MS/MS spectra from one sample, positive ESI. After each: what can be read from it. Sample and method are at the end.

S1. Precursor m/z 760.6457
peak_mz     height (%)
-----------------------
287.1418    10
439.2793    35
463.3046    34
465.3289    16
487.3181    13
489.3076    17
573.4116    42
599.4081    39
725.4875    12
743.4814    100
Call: Best ion formula, uncertain: C47H86NO6+. Much of the strong signal is not assigned to this ion. It comes off at 20.3 min.

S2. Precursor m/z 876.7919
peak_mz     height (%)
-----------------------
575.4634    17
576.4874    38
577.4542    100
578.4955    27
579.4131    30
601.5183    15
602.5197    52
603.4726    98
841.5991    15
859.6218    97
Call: Best ion formula, uncertain: C55H106NO6+. A better scan would help confirm this. Much of the strong signal is not assigned to this ion. It comes off at 25.6 min.

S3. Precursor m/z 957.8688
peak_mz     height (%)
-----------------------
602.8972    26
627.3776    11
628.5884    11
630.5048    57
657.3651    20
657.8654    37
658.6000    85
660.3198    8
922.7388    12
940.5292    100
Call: Best ion formula, uncertain: C61H114NO6+. What was isolated is the M+1 isotope of that ion. It comes off at 27.1 min.

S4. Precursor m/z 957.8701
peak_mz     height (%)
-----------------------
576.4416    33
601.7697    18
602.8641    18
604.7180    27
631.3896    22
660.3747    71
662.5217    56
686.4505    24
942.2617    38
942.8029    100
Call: Best ion formula, uncertain: C61H114NO6+. What was isolated is the M+1 isotope of that ion. It comes off at 27.8 min.

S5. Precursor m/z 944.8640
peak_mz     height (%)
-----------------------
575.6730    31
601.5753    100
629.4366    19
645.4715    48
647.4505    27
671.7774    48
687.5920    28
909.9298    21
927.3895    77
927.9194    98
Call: Best ion formula, uncertain: C60H114NO6+. It comes off at 27.9 min.

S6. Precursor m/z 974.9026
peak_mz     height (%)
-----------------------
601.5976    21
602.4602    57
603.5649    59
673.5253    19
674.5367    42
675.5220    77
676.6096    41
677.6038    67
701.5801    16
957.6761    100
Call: Best ion formula, uncertain: C62H118NO6+. What was isolated is the M+2 isotope of that ion. It comes off at 29.3 min.

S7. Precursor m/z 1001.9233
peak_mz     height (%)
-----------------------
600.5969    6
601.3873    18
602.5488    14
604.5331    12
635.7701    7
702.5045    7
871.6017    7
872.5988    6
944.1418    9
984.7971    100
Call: Best ion formula, uncertain: C63H121N2O6+. Another ion of the same compound would help confirm this. Much of the strong signal is not assigned to this ion. It comes off at 29.4 min.

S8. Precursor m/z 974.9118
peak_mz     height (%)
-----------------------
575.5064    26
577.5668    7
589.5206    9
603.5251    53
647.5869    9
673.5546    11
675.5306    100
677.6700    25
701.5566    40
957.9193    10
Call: Composition C62H120NO6+; not identified further. Much of the strong signal is not assigned to this ion. It comes off at 30.7 min.

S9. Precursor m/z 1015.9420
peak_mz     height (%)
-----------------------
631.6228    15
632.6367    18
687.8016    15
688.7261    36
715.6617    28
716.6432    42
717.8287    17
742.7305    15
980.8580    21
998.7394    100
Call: Best ion formula, uncertain: C64H123N2O6+. Another ion of the same compound would help confirm this. (p = 0.66). It comes off at 30.9 min.
Annotated peaks: 742.7305: C46H96NO5+ | 688.7261: C47H94NO+ | 632.6367: C42H82NO2+

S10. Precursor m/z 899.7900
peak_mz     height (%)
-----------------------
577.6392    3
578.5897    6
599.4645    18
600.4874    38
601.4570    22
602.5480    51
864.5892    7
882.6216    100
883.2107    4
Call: Best ion formula, uncertain: C57H104NO6+. What was isolated is the M+1 isotope of that ion. It comes off at 31.4 min.

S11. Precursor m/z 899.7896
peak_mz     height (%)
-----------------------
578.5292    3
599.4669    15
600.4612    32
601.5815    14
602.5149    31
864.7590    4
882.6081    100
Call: Best ion formula, uncertain: C57H104NO6+. What was isolated is the M+1 isotope of that ion. It comes off at 32.5 min.

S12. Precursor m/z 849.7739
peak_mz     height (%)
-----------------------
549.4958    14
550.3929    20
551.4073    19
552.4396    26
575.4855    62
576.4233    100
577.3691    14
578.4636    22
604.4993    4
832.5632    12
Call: Best ion formula, uncertain: C53H102NO6+. What was isolated is the M+1 isotope of that ion. It comes off at 34.5 min.

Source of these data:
Organism or sample type: Mus musculus
MS platform: LTQ-FT Thermo Scientific
Preparation in this study: Lipid droplets isolated from mouse liver, lipids extracted, diluted 1:50 for TG and 1:3 for phospholipids; reverse-phase C18 UHPLC (Hypersil GOLD) with positive ESI on LTQ-FT Ultra.
Sample metadata: treatment: fasted, normal chow diet; material: hepatocyte lipid droplets; genotype: wild type; method: phospholipid positive mode LC-MS, FT-ICR
Title: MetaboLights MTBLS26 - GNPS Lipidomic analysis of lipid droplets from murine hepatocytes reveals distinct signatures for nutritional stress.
